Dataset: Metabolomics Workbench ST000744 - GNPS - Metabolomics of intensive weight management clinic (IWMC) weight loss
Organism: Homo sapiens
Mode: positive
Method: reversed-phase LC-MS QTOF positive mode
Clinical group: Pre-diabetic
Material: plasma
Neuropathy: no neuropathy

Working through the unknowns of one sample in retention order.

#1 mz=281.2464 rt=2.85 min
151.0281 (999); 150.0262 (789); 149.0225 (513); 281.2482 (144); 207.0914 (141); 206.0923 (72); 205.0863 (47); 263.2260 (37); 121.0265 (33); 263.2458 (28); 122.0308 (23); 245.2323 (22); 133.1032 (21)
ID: Composition C18H33O2+; not identified further. May be an in-source fragment. Some main peaks are unassigned, so the spectrum may be mixed.

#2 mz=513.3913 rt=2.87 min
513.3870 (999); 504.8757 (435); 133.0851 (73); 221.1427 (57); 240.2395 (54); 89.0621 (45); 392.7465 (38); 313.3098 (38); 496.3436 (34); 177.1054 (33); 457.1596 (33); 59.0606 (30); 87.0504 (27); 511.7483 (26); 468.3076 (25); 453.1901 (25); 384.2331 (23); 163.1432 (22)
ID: Low-mass fragments fit 163.1432 C7H19N2O2+, 59.0606 C2H7N2+.

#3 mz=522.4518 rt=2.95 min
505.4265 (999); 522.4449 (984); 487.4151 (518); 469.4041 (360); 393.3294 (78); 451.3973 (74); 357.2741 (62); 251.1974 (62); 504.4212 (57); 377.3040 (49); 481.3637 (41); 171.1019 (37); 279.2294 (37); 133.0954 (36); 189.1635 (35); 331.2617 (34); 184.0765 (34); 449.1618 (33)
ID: Tentative formulas, best first: C32H60NO4+, score 0.90. Top candidate: [M+NH4]+ of C32H56O4. If C32H60NO4+: fragments: 505.4265 C32H57O4+, 487.4151 C32H55O3+, 469.4041 C32H53O2+, 377.3040 C24H41O3+.

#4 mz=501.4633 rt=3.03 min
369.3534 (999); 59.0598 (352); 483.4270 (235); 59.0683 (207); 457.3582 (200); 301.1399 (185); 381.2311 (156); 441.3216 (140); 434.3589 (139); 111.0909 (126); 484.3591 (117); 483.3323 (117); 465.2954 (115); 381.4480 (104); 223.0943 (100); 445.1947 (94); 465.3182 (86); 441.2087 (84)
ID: Low-mass fragments fit 111.0909 C6H11N2+, 59.0598 C2H7N2+.

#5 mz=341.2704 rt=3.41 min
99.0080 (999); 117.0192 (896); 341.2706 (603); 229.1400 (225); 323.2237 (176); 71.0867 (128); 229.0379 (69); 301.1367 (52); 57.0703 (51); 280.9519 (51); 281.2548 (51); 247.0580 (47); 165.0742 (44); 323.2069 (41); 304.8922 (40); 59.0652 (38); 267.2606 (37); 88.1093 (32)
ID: Low-mass fragments fit 99.0080 C4H3O3+, 57.0703 C4H9+.

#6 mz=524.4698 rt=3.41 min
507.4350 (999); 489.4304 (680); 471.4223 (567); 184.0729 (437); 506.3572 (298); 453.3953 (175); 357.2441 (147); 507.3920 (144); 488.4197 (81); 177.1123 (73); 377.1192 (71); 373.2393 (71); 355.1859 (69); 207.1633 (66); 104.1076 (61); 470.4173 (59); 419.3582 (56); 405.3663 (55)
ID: Neutral losses: H2O + NH3 to 489.4304. Low-mass fragments fit 104.1076 C5H14NO+.

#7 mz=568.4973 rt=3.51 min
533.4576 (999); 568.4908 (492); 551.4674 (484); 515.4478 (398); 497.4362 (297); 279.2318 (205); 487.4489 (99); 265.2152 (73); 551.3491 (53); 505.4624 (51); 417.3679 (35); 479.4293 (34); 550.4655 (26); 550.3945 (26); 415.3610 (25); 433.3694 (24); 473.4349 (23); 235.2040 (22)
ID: Ion C34H66NO5+, likely [M+NH4]+ of C34H62O5; structure open. Estimated probability 0.89.
Fragment ions: 265.2152: C17H29O2+ | 279.2318: C18H31O2+ | 487.4489: C33H59O2+ | 497.4362: C34H57O2+ | 505.4624: C33H61O3+ | 533.4576: C34H61O4+ | 551.4674: C34H63O5+ | 568.4908: C34H66NO5+ (precursor)

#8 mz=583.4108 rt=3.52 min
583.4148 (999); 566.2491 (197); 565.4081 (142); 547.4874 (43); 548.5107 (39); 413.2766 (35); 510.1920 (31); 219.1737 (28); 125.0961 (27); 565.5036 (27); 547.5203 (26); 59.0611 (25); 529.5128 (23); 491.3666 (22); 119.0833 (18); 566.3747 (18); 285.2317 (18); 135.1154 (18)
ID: Low-mass fragments fit 125.0961 C8H13O+, 59.0611 C2H7N2+.

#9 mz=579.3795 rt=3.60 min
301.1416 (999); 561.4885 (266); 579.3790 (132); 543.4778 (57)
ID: Tentative formulas, best first: C35H51N2O5+, score 0.09.

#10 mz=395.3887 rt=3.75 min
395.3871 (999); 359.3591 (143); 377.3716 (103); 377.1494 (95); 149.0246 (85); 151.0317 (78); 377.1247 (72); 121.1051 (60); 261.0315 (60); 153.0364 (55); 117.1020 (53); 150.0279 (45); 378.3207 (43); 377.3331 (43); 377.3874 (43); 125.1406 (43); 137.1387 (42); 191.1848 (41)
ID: Composition C26H51O2+; not identified further. This scan alone may not settle the call.

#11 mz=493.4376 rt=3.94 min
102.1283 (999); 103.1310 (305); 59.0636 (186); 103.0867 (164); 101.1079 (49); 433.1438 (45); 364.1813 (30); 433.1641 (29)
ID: Ion formula probably C30H57N2O3+. Another ion of the same compound would help confirm this. Estimated probability 0.72.
Fragment ions: 101.1079: C5H13N2+ | 102.1283: C6H16N+ | 103.0867: C4H11N2O+

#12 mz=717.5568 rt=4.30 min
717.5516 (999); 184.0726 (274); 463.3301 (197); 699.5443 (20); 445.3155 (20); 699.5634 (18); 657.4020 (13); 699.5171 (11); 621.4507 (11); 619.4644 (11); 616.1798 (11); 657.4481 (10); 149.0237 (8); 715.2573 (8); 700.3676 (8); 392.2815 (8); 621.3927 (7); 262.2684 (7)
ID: Tentative formulas, best first: C39H78N2O7P+, score 0.59. Top candidate: [M+H]+ of C39H77N2O7P. If C39H78N2O7P+: fragment formulas: 699.5443 C39H76N2O6P+, 463.3301 C23H48N2O5P+, 184.0726 C5H15NO4P+.

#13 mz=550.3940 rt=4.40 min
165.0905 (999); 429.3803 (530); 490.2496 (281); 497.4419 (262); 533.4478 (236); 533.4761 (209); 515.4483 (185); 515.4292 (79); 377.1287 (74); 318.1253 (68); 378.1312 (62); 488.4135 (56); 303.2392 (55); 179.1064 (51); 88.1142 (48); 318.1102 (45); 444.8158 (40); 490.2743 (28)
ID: Ion C32H56NO4S+, likely [M+H]+ of C32H55NO4S; structure open. This scan alone may not settle the call. Estimated probability 0.80.
Structure candidates for C32H55NO4S [M+H]+, most likely first: Cc1c(C)c2c(c(CNC(CS)C(=O)O)c1O)CCC(C)(CCCC(C)CCCC(C)CCCC(C)C)O2: 0.13 | something else: 0.87
Fragment ions: 165.0905: C10H13O2+ | 179.1064: C11H15O2+

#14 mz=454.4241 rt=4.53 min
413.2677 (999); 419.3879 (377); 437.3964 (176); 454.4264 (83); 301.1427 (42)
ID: Ion C28H56NO3+, likely [M+NH4]+ of C28H52O3; structure open. Some main peaks are unassigned, so the spectrum may be mixed.

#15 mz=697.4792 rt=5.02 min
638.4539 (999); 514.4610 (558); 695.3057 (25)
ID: Tentative formulas, best first: C41H65N2O7+, score 0.08.

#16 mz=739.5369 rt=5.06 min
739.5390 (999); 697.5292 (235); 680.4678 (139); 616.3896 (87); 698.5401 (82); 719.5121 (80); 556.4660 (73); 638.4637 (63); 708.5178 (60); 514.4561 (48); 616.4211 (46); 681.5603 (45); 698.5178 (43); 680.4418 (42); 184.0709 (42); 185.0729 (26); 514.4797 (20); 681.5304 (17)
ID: Likely the lipid SM 34:2;O3 (C39H77N2O7P, [M+Na]+). This scan alone may not settle the call. Estimated probability 0.73.
Fragment ions: 514.4561: C32H61NNaO2+ | 514.4797: C31H64NO4+ | 697.5292: C39H74N2O6P+ | 739.5390: C39H77N2NaO7P+ (precursor)

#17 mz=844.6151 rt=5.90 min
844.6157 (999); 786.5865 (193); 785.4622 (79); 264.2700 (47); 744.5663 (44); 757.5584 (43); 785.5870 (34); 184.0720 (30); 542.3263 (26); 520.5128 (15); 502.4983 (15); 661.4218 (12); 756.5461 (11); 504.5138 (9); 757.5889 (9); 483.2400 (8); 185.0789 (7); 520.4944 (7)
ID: Tentatively the lipid Hex2Cer 34:1;O2 (C46H87NO13, [M+H-H2O]+). Another ion of the same compound would help confirm this. Estimated probability 0.54.
Fragment ions: 184.0720: C9H12O4+• | 502.4983: C34H64NO+ | 504.5138: C34H66NO+ | 786.5865: C44H82O11+• | 844.6157: C46H86NO12+ (precursor)

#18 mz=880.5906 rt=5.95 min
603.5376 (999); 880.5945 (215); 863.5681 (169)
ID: Composition C45H87NO13P+; not identified further. Likely class: Glycerophospholipids. Estimated probability 1.00.
Fragment ions: 603.5376: C42H69NO+• | 880.5945: C45H87NO13P+ (precursor)

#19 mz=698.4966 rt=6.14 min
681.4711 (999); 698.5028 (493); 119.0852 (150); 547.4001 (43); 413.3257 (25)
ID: Ion formula probably C42H68NO7+. Estimated probability 0.58.
Structure candidates for C42H64O7 [M+NH4]+, most likely first: CCCCCCCCCCCCCCCCCC(=O)OCC(O)C1OC(c2ccc(C)c(C)c2)OC2COC(c3ccc(C)c(C)c3)OC21: 0.14 | something else: 0.86
Fragment ions: 119.0852: C9H11+ | 547.4001: C33H55O6+ | 681.4711: C42H65O7+ | 698.5028: C42H68NO7+ (precursor)

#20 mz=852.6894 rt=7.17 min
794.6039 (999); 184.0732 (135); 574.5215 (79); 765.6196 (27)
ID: Tentatively the lipid PC O-42:4 (C50H94NO7P, [M+H]+). Estimated probability 0.68.
Fragment ions: 184.0732: C5H15NO4P+ | 794.6039: C46H85NO7P+

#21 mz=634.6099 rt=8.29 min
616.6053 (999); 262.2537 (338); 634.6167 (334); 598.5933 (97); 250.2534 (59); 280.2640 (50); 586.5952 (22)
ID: Composition C41H80NO3+; not identified further.

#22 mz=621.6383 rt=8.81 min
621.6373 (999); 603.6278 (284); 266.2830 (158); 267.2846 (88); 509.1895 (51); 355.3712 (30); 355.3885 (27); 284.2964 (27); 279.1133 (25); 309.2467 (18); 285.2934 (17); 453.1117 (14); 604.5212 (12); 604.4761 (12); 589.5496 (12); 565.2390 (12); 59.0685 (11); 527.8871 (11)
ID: Ion formula probably C41H82NO2+. The selected precursor is its M+1 isotope peak. Estimated probability 0.85.

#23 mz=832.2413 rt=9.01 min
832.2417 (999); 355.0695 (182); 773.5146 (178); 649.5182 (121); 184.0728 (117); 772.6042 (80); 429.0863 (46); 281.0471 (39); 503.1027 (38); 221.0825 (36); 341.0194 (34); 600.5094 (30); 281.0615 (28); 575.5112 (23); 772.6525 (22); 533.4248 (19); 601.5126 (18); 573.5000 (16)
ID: Reads as siloxane background ion. Estimated probability 0.95.

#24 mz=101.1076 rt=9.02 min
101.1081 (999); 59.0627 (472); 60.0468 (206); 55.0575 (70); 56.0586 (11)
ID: Ion C5H13N2+, likely [M+H]+ of C5H12N2; structure open.

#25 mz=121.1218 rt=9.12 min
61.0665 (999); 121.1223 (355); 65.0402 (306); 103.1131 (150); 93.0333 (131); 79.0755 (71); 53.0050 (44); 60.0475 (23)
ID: Ion formula probably C6H17O2+.
